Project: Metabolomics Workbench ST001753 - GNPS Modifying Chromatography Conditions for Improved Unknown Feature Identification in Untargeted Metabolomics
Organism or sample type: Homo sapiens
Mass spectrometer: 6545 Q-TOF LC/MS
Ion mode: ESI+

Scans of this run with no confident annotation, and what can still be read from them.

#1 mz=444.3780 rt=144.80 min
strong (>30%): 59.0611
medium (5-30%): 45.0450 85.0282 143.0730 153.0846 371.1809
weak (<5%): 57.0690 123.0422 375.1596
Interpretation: Ranked ion formulas (unconfirmed): C24H50N3O4+ 0.55. The first would be C24H49N3O4 as [M+H]+. If C24H50N3O4+: main product ions: 85.0282 C4H5O2+, 59.0611 C2H7N2+, 57.0690 C4H9+. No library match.

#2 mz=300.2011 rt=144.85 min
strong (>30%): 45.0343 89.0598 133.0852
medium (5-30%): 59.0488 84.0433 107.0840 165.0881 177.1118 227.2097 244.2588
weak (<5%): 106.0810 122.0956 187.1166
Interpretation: [M+NH4]+ of C12H26O7, probably Hexaethylene glycol, OCCOCCOCCOCCOCCOCCO. Confidence 0.89.
Peaks: 133.0852 C6H13O3+ (*CCOCCOCCO); 89.0598 C4H9O2+ (*CCOCCO); 59.0488 C3H7O+; 45.0343 C2H5O+
Ranked candidates for C12H26O7 [M+NH4]+: Hexaethylene glycol, OCCOCCOCCOCCOCCOCCO, p=0.89; not listed, p=0.11

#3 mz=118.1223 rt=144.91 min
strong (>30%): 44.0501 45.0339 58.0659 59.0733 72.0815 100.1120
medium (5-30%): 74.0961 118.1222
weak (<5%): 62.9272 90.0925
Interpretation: [M+H]+ of C6H15NO, probably N,N-Diethylethanolamine, CCN(CC)CCO. Confidence 0.80.
Peaks: 118.1222 C6H16NO+ (precursor); 100.1120 C6H14N+ (loss of H2O); 74.0961 C4H12N+ (loss of C2H4O); 72.0815 C4H10N+ (loss of C2H6O); 58.0659 C3H8N+ (loss of C3H8O); 45.0339 C2H5O+ (loss of C4H11N); 44.0501 C2H6N+ (loss of C4H10O)
Ranked candidates for C6H15NO [M+H]+: N,N-Diethylethanolamine, CCN(CC)CCO, p=0.80; not listed, p=0.20

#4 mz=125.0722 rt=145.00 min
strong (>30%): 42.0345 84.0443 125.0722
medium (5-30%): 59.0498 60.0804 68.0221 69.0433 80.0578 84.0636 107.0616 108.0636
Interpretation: Small ions: 84.0443 C4H6NO+, 60.0804 C3H10N+, 42.0345 C2H4N+. No confident formula. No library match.

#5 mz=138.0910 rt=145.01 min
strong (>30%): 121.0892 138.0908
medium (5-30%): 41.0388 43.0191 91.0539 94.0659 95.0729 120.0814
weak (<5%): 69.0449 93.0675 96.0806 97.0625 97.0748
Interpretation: C8H12NO+; most likely C8H11NO as [M+H]+. No structure assigned. Confidence 0.73.
Peaks: 138.0908 C8H12NO+ (precursor); 121.0892 C8H11N+•; 120.0814 C8H10N+ (loss of H2O); 94.0659 C6H8N+ (loss of C2H4O); 91.0539 C7H7+ (loss of CH5NO); 41.0388 C3H5+ (loss of C5H7NO)
Ranked candidates: 2,4,6-Trimethylpyridine 1-oxide, Cc1cc(C)[n+]([O-])c(C)c1 as [M+H]+, p=0.25; 1-hydroxy-2,4,5-trimethylpyridin-1-ium, Cc1cc(C)[n+](O)cc1C as [M]+, p=0.13; 1-hydroxy-2,3,6-trimethylpyridin-1-ium, Cc1ccc(C)[n+](O)c1C as [M]+, p=0.09; 1-hydroxy-2,3,4-trimethylpyridin-1-ium, Cc1cc[n+](O)c(C)c1C as [M]+, p=0.07; 2,3,5-trimethyl-1-oxidopyridin-1-ium, Cc1cc(C)c(C)[n+]([O-])c1 as [M+H]+, p=0.04; not listed, p=0.42

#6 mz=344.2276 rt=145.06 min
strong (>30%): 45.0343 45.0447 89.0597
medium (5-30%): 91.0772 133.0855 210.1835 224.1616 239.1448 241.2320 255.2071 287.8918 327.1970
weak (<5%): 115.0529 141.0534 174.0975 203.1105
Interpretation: Small ions: 89.0597 C4H9O2+, 45.0343 C2H5O+. No confident formula. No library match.

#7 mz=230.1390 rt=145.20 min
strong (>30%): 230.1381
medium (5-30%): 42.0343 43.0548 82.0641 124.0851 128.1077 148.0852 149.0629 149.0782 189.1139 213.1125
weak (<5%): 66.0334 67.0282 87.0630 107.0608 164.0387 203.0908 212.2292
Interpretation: Tentative composition C12H16N5+. This spectrum alone may not be enough to confirm it.

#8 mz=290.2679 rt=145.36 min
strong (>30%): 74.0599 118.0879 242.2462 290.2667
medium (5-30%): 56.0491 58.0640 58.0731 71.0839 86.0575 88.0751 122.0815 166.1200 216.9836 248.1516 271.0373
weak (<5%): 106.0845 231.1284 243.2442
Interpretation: Tentative composition C16H36NO3+. A better scan would help confirm this. Confidence 0.82.
Peaks: 290.2667 C16H36NO3+ (precursor); 242.2462 C15H32NO+ (loss of CH4O2); 122.0815 C4H12NO3+; 88.0751 C4H10NO+; 74.0599 C3H8NO+; 56.0491 C3H6N+

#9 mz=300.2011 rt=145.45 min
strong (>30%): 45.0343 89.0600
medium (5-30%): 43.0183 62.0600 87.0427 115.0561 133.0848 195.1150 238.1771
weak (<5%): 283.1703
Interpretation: [M+NH4]+ of C12H26O7, probably Hexaethylene glycol, OCCOCCOCCOCCOCCOCCO. Confidence 0.88.
Peaks: 133.0848 C6H13O3+ (*CCOCCOCCO); 89.0600 C4H9O2+ (*CCOCCO); 45.0343 C2H5O+; 43.0183 C2H3O+
Ranked candidates for C12H26O7 [M+NH4]+: Hexaethylene glycol, OCCOCCOCCOCCOCCOCCO, p=0.88; not listed, p=0.12

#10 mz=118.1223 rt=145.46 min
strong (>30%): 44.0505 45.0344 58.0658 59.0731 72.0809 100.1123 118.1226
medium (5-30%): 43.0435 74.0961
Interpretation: [M+H]+ of C6H15NO, probably N,N-Diethylethanolamine, CCN(CC)CCO. Confidence 0.80.
Peaks: 118.1226 C6H16NO+ (precursor); 100.1123 C6H14N+ (loss of H2O); 74.0961 C4H12N+ (loss of C2H4O); 72.0809 C4H10N+ (loss of C2H6O); 58.0658 C3H8N+ (loss of C3H8O); 45.0344 C2H5O+ (loss of C4H11N)
Ranked candidates for C6H15NO [M+H]+: N,N-Diethylethanolamine, CCN(CC)CCO, p=0.80; not listed, p=0.20

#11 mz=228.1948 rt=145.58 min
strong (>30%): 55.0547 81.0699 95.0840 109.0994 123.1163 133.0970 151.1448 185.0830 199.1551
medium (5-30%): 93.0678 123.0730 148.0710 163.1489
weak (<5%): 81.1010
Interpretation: Ion formula C13H26NO2+; adduct and structure open. Some main peaks are unassigned, so the spectrum may be mixed.

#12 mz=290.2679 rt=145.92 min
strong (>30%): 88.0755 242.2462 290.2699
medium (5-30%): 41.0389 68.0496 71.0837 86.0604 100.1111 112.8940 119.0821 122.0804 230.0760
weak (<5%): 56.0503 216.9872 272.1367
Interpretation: C16H36NO3+; most likely C16H35NO3 as [M+H]+. No structure assigned. Confidence 0.85.
Peaks: 290.2699 C16H36NO3+ (precursor); 242.2462 C15H32NO+ (loss of CH4O2); 122.0804 C4H12NO3+; 100.1111 C6H14N+; 88.0755 C4H10NO+; 86.0604 C4H8NO+; 68.0496 C4H6N+; 56.0503 C3H6N+; 41.0389 C3H5+

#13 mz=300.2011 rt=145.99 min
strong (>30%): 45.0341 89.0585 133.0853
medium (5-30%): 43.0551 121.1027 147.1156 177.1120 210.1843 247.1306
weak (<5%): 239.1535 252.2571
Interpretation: [M+NH4]+ of C12H26O7, probably Hexaethylene glycol, OCCOCCOCCOCCOCCOCCO. Confidence 0.89.
Peaks: 147.1156 C11H15+; 133.0853 C6H13O3+ (*CCOCCOCCO); 89.0585 C4H9O2+ (*CCOCCO); 45.0341 C2H5O+; 43.0551 C3H7+
Ranked candidates for C12H26O7 [M+NH4]+: Hexaethylene glycol, OCCOCCOCCOCCOCCOCCO, p=0.89; not listed, p=0.11

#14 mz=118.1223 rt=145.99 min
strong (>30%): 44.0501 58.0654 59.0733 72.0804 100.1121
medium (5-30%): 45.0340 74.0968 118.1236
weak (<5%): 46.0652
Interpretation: [M+H]+ of C6H15NO, probably N,N-Diethylethanolamine, CCN(CC)CCO. Confidence 0.80.
Peaks: 118.1236 C6H16NO+ (precursor); 100.1121 C6H14N+ (loss of H2O); 74.0968 C4H12N+ (loss of C2H4O); 72.0804 C4H10N+ (loss of C2H6O); 58.0654 C3H8N+ (loss of C3H8O); 46.0652 C2H8N+ (loss of C4H8O); 45.0340 C2H5O+ (loss of C4H11N); 44.0501 C2H6N+ (loss of C4H10O)
Ranked candidates for C6H15NO [M+H]+: N,N-Diethylethanolamine, CCN(CC)CCO, p=0.80; not listed, p=0.20

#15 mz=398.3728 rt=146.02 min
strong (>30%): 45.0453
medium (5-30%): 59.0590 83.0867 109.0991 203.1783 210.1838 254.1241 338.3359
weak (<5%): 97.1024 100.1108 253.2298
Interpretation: Ranked ion formulas (unconfirmed): C23H48N3O2+ 0.20. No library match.

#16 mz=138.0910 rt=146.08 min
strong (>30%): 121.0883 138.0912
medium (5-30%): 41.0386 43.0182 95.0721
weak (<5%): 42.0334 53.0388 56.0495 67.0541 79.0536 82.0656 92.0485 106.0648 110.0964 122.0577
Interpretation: C8H12NO+; most likely C8H11NO as [M+H]+. No structure assigned. Confidence 0.72.
Peaks: 138.0912 C8H12NO+ (precursor); 121.0883 C8H11N+•; 110.0964 C7H12N+ (loss of CO); 106.0648 C7H8N+ (loss of CH4O); 92.0485 C6H6N+ (loss of C2H6O); 82.0656 C5H8N+ (loss of C3H4O); 79.0536 C6H7+ (loss of C2H5NO); 67.0541 C5H7+ (loss of C3H5NO); 56.0495 C3H6N+ (loss of C5H6O); 43.0182 C2H3O+ (loss of C6H9N); 42.0334 C2H4N+ (loss of C6H8O); 41.0386 C3H5+ (loss of C5H7NO)
Ranked candidates: 2,4,6-Trimethylpyridine 1-oxide, Cc1cc(C)[n+]([O-])c(C)c1 as [M+H]+, p=0.25; 1-hydroxy-2,4,5-trimethylpyridin-1-ium, Cc1cc(C)[n+](O)cc1C as [M]+, p=0.13; 1-hydroxy-2,3,6-trimethylpyridin-1-ium, Cc1ccc(C)[n+](O)c1C as [M]+, p=0.09; 1-hydroxy-2,3,4-trimethylpyridin-1-ium, Cc1cc[n+](O)c(C)c1C as [M]+, p=0.07; 2,3,5-trimethyl-1-oxidopyridin-1-ium, Cc1cc(C)c(C)[n+]([O-])c1 as [M+H]+, p=0.04; not listed, p=0.42

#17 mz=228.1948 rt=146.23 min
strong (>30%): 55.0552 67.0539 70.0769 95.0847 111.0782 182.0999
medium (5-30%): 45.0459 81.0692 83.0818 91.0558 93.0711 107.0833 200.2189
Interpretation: Ion formula C13H26NO2+; adduct and structure open.

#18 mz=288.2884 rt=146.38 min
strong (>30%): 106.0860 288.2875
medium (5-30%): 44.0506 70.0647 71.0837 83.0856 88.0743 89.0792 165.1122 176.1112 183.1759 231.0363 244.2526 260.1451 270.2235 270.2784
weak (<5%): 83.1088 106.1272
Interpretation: Tentative composition C17H38NO2+.

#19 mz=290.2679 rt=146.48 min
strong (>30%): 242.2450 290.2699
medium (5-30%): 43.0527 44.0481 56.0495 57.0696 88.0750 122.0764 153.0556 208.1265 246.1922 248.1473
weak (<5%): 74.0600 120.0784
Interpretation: Ion formula C16H36NO3+; adduct and structure open. A better scan would help confirm this.

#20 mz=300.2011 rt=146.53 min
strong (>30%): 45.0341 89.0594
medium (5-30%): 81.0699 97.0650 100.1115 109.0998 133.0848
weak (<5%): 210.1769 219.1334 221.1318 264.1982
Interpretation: [M+NH4]+ of C12H26O7, probably Hexaethylene glycol, OCCOCCOCCOCCOCCOCCO. Confidence 0.89.
Peaks: 133.0848 C6H13O3+ (*CCOCCOCCO); 97.0650 C6H9O+; 89.0594 C4H9O2+ (*CCOCCO); 81.0699 C6H9+; 45.0341 C2H5O+
Ranked candidates for C12H26O7 [M+NH4]+: Hexaethylene glycol, OCCOCCOCCOCCOCCOCCO, p=0.89; not listed, p=0.11

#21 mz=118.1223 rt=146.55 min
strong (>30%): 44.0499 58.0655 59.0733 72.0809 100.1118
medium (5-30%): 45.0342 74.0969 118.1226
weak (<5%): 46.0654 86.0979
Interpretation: [M+H]+ of C6H15NO, probably N,N-Diethylethanolamine, CCN(CC)CCO. Likely class: Organonitrogen compounds. Confidence 0.80.
Peaks: 118.1226 C6H16NO+ (precursor); 100.1118 C6H14N+ (loss of H2O); 74.0969 C4H12N+ (loss of C2H4O); 72.0809 C4H10N+ (loss of C2H6O); 58.0655 C3H8N+ (loss of C3H8O); 46.0654 C2H8N+ (loss of C4H8O); 45.0342 C2H5O+ (loss of C4H11N); 44.0499 C2H6N+ (loss of C4H10O)
Ranked candidates for C6H15NO [M+H]+: N,N-Diethylethanolamine, CCN(CC)CCO, p=0.80; not listed, p=0.20

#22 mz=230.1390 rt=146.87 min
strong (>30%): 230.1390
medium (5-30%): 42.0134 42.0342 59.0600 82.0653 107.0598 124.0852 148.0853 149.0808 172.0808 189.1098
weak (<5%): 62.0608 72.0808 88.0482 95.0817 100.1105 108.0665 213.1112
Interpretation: Ion formula C12H16N5+; adduct and structure open. A better scan would help confirm this.

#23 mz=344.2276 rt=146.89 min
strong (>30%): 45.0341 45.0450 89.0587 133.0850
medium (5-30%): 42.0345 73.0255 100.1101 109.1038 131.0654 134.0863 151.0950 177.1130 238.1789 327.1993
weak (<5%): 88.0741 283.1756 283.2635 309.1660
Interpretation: Small ions: 89.0587 C4H9O2+, 45.0341 C2H5O+, 42.0345 C2H4N+. No confident formula. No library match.

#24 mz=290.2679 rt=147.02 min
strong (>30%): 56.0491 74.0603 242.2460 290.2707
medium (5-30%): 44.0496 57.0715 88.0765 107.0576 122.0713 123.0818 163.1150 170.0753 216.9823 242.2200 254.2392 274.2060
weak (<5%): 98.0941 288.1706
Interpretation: Small ions: 88.0765 C4H10NO+, 74.0603 C3H8NO+, 56.0491 C3H6N+, 44.0496 C2H6N+. Ranked ion formulas (unconfirmed): C16H36NO3+ 0.44. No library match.

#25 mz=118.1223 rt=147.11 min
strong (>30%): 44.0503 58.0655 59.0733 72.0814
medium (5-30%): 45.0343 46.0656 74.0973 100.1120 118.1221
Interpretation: [M+H]+ of C6H15NO, probably N,N-Diethylethanolamine, CCN(CC)CCO. Confidence 0.80.
Peaks: 118.1221 C6H16NO+ (precursor); 100.1120 C6H14N+ (loss of H2O); 72.0814 C4H10N+ (loss of C2H6O); 58.0655 C3H8N+ (loss of C3H8O); 46.0656 C2H8N+ (loss of C4H8O); 45.0343 C2H5O+ (loss of C4H11N); 44.0503 C2H6N+ (loss of C4H10O)
Ranked candidates for C6H15NO [M+H]+: N,N-Diethylethanolamine, CCN(CC)CCO, p=0.80; not listed, p=0.20
